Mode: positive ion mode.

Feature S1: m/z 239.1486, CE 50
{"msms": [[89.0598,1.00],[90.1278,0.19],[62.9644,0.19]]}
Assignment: [M+H]+ of C10H22O6; best candidate, uncertain: pentaethylene glycol, OCCOCCOCCOCCOCCO. Estimated probability 0.52. Elutes at 13.3 min.
Chance of each structure for C10H22O6 [M+H]+: pentaethylene glycol, OCCOCCOCCOCCOCCO, p=0.52; other, p=0.48
Assigned peaks: 89.0598: C4H9O2+

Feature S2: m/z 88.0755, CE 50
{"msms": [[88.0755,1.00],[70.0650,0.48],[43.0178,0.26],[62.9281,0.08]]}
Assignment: Ion C4H10NO+, likely [M+H]+ of C4H9NO; structure open. Estimated probability 0.84. Elutes at 13.3 min.
Chance of each structure for C4H9NO [M+H]+: 3-aminobut-3-en-2-ol, C=C(N)C(C)O, p=0.14; 2-(1-Aziridinyl)ethanol, OCCN1CC1, p=0.05; (1-methylaziridin-2-yl)methanol, CN1CC1CO, p=0.04; other, p=0.77
Assigned peaks: 88.0755: precursor; 70.0650: C4H8N+ (H2O lost); 43.0178: C2H3O+ (C2H7N lost)

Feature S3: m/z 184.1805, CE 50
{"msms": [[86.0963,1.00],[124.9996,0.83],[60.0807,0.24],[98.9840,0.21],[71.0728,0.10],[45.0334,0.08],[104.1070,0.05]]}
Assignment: Best ion formula, uncertain: C10H22N3+. Estimated probability 0.84. The spectrum may be mixed. Elutes at 13.3 min.
Assigned peaks: 86.0963: C5H12N+ (C5H10N2 lost); 60.0807: C3H10N+

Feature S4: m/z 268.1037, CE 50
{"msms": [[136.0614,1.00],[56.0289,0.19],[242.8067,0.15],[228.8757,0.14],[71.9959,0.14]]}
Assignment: Best ion formula, uncertain: C10H14N5O4+. Estimated probability 0.74. Elutes at 13.3 min.
Chance of each structure for C10H13N5O4 [M+H]+: 2-(hydroxymethyl)-5-(2-imino-1H-purin-9-yl)oxolane-3,4-diol, N=c1nc2c(c[nH]1)ncn2C1OC(CO)C(O)C1O, p=0.15; Adenosine, Nc1ncnc2c1ncn2C1OC(CO)C(O)C1O, p=0.04; other, p=0.81
Assigned peaks: 136.0614: C5H6N5+

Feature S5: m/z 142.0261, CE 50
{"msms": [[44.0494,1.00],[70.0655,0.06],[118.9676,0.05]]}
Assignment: Ion C2H9NO4P+, likely [M+H]+ of C2H8NO4P; structure open. Estimated probability 0.73. Elutes at 13.3 min.
Chance of each structure for C2H8NO4P [M+H]+: Ethanolamine phosphate, NCCOP(=O)(O)O, p=0.15; other, p=0.85
Assigned peaks: 44.0494: C2H6N+ (H3PO4 lost)

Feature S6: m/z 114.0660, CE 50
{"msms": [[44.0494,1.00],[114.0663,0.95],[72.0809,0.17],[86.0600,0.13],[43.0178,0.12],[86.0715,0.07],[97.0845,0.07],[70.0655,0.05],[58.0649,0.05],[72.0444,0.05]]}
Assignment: [M+H]+ of C4H7N3O, probably Creatinine, CN1CC(=O)NC1=N. Likely class: Carboxylic acids and derivatives. Estimated probability 0.87. Elutes at 13.3 min.
Chance of each structure for C4H7N3O [M+H]+: Creatinine, CN1CC(=O)NC1=N, p=0.87; other, p=0.13
Assigned peaks: 114.0663: precursor; 86.0715: C3H8N3+ (CO lost); 72.0444: C3H6NO+ (CH2N2 lost); 58.0649: C3H8N+ (CN2O lost); 44.0494: C2H6N+ (C2H2N2O lost); 43.0178: C2H3O+ (C2H5N3 lost)

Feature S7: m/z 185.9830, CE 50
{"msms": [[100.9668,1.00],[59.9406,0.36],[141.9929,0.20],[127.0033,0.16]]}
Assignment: Reads as inorganic or metal-containing ion. This scan alone may not settle the call. Estimated probability 0.78. Elutes at 13.3 min.

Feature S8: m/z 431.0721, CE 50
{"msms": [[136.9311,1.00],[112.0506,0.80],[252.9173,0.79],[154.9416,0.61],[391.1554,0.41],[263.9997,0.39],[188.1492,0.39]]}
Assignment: Reads as inorganic or metal-containing ion. This scan alone may not settle the call. Estimated probability 0.78. The spectrum may be mixed. Elutes at 13.3 min.

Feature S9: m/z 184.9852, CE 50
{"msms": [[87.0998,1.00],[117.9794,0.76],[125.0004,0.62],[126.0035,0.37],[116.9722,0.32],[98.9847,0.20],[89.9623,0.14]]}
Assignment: Reads as inorganic or metal-containing ion. This scan alone may not settle the call. Estimated probability 0.78. The spectrum may be mixed. Elutes at 13.3 min.

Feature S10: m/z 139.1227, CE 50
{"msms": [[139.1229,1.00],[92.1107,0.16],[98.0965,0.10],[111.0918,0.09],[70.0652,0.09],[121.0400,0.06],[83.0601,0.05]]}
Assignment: Ion formula C8H15N2+; adduct and structure open. Estimated probability 0.99. Elutes at 13.3 min.
Assigned peaks: 139.1229: precursor; 111.0918: C6H11N2+ (C2H4 lost); 98.0965: C6H12N+ (C2H3N lost); 83.0601: C4H7N2+ (C4H8 lost); 70.0652: C4H8N+ (C4H7N lost)

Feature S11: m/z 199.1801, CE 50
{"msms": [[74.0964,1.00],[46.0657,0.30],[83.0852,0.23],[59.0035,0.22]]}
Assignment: Ion C11H23N2O+, likely [M+H]+ of C11H22N2O; structure open. Estimated probability 0.85. Elutes at 13.3 min.
Chance of each structure for C11H22N2O [M+H]+: 1-butyl-3-cyclohexylurea, CCCCNC(=O)NC1CCCCC1, p=0.40; 1-cyclohexyl-3-(2-methylpropyl)urea, CC(C)CNC(=O)NC1CCCCC1, p=0.06; 3-cyclohexyl-1,1-diethylurea, CCN(CC)C(=O)NC1CCCCC1, p=0.04; other, p=0.50
Assigned peaks: 83.0852: C6H11+; 74.0964: C4H12N+; 46.0657: C2H8N+

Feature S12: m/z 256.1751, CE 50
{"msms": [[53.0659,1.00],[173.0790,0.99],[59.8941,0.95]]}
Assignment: Ion formula C10H26NO6+; adduct and structure open. This ion alone may not settle the call. Some main peaks are unassigned, so the spectrum may be mixed. Elutes at 13.4 min.

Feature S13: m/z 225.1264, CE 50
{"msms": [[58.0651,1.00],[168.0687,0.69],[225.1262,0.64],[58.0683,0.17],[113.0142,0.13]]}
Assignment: Best ion formula, uncertain: C8H21N2O3S+. Estimated probability 0.89. Elutes at 13.4 min.
Assigned peaks: 225.1262: precursor; 168.0687: C5H14NO3S+ (C3H7N lost); 58.0651: C3H8N+

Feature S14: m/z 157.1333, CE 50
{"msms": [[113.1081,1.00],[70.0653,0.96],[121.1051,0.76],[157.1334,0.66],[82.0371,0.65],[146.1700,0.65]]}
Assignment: Best ion formula, uncertain: C8H17N2O+. Elutes at 13.4 min.

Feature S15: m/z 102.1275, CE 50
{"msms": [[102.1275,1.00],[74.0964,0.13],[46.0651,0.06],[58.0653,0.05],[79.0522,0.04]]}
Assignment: [M+H]+ of C6H15N, probably Triethylamine, CCN(CC)CC. Likely class: Organonitrogen compounds. Estimated probability 0.71. Elutes at 13.4 min.
Chance of each structure for C6H15N [M+H]+: Triethylamine, CCN(CC)CC, p=0.71; other, p=0.29
Assigned peaks: 102.1275: precursor; 74.0964: C4H12N+ (C2H4 lost); 58.0653: C3H8N+ (C3H8 lost); 46.0651: C2H8N+ (C4H8 lost)

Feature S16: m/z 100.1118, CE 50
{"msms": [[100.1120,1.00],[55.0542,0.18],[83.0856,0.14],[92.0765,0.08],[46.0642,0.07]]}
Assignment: Ion C6H14N+, likely [M+H]+ of C6H13N; structure open. Estimated probability 0.83. Elutes at 13.4 min.
Chance of each structure for C6H13N [M+H]+: Cyclohexylamine, NC1CCCCC1, p=0.37; 1,2-dimethylcyclobutan-1-amine, CC1CCC1(C)N, p=0.06; 2,2,3-trimethylcyclopropan-1-amine, CC1C(N)C1(C)C, p=0.03; other, p=0.54
Assigned peaks: 100.1120: precursor; 83.0856: C6H11+ (NH3 lost); 55.0542: C4H7+ (C2H7N lost); 46.0642: C2H8N+ (C4H6 lost)

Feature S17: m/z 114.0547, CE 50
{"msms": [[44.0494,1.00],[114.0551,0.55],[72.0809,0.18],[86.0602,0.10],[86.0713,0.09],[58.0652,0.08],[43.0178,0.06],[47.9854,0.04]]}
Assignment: Ion formula C5H8NO2+; adduct and structure open. Estimated probability 1.00. The spectrum may be mixed. Elutes at 13.4 min.
Chance of each structure: N-acetylalanine, CC(=O)NC(C)C(=O)O as [M+H-H2O]+, p=0.27; 1-methylpyrrole-2,4-diol, Cn1cc(O)cc1O as [M+H]+, p=0.04; other, p=0.69
Assigned peaks: 114.0551: precursor; 86.0602: C4H8NO+ (CO lost); 58.0652: C3H8N+ (C2O2 lost); 44.0494: C2H6N+ (C3H2O2 lost); 43.0178: C2H3O+ (C3H5NO lost)

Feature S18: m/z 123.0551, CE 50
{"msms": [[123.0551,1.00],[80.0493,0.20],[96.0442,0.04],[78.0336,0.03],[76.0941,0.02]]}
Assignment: [M+H]+ of C6H6N2O, probably Nicotinamide, NC(=O)c1cccnc1. Likely class: Pyridines and derivatives. Estimated probability 0.71. Elutes at 13.4 min.
Chance of each structure for C6H6N2O [M+H]+: Nicotinamide, NC(=O)c1cccnc1, p=0.71; other, p=0.29
Assigned peaks: 123.0551: precursor; 96.0442: C5H6NO+ (HCN lost); 80.0493: C5H6N+ (HNCO lost); 78.0336: C5H4N+ (CH3NO lost)

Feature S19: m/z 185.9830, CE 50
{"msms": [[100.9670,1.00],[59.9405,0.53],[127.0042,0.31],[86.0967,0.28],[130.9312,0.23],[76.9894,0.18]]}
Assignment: Reads as inorganic or metal-containing ion. This scan alone may not settle the call. Estimated probability 0.78. Elutes at 13.4 min.

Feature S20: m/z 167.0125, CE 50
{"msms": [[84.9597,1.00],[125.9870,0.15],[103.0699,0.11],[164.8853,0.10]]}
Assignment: Reads as inorganic or metal-containing ion. Estimated probability 0.65. Elutes at 13.4 min.

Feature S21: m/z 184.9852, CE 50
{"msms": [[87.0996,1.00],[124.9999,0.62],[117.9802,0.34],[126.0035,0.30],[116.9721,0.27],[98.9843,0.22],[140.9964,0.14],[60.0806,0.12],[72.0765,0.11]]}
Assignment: Reads as inorganic or metal-containing ion. This scan alone may not settle the call. Estimated probability 0.78. The spectrum may be mixed. Elutes at 13.4 min.

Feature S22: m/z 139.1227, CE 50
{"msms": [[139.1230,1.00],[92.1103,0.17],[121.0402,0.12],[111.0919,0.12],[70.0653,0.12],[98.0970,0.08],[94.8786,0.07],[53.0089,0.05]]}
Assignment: Ion formula C8H15N2+; adduct and structure open. Elutes at 13.4 min.

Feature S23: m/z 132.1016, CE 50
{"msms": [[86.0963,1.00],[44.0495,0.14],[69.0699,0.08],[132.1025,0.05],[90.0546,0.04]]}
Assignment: Likely Leucine, CC(C)CC(N)C(=O)O or a close isomer (C6H13NO2, [M+H]+). Likely class: Carboxylic acids and derivatives. Estimated probability 0.81. Elutes at 13.4 min.
Chance of each structure for C6H13NO2 [M+H]+: Leucine, CC(C)CC(N)C(=O)O, p=0.81; other, p=0.19
Assigned peaks: 132.1025: precursor; 90.0546: C3H8NO2+ (C3H6 lost); 86.0963: C5H12N+ (CH2O2 lost); 69.0699: C5H9+ (CH5NO2 lost); 44.0495: C2H6N+ (C4H8O2 lost)

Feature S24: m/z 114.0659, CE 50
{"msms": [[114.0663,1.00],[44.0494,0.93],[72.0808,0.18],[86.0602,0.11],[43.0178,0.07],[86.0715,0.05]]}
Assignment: [M+H]+ of C4H7N3O, probably Creatinine, CN1CC(=O)NC1=N. Likely class: Carboxylic acids and derivatives. Estimated probability 0.87. Elutes at 13.4 min.
Chance of each structure for C4H7N3O [M+H]+: Creatinine, CN1CC(=O)NC1=N, p=0.87; other, p=0.13
Assigned peaks: 114.0663: precursor; 86.0715: C3H8N3+ (CO lost); 44.0494: C2H6N+ (C2H2N2O lost); 43.0178: C2H3O+ (C2H5N3 lost)

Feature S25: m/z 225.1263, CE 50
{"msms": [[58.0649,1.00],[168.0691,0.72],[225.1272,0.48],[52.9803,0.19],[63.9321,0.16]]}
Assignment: Ion C8H21N2O3S+, likely [M+H]+ of C8H20N2O3S; structure open. Estimated probability 0.72. Elutes at 13.4 min.
Assigned peaks: 225.1272: precursor; 168.0691: C5H14NO3S+ (C3H7N lost); 58.0649: C3H8N+

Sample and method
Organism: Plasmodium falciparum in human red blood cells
Mass spectrometer: Thermo Orbitrap Exploris 240
Strain: PfD7-GFP
Health: infected
Time: 12 h
Material: red blood cells
Dose: 41 µM
Run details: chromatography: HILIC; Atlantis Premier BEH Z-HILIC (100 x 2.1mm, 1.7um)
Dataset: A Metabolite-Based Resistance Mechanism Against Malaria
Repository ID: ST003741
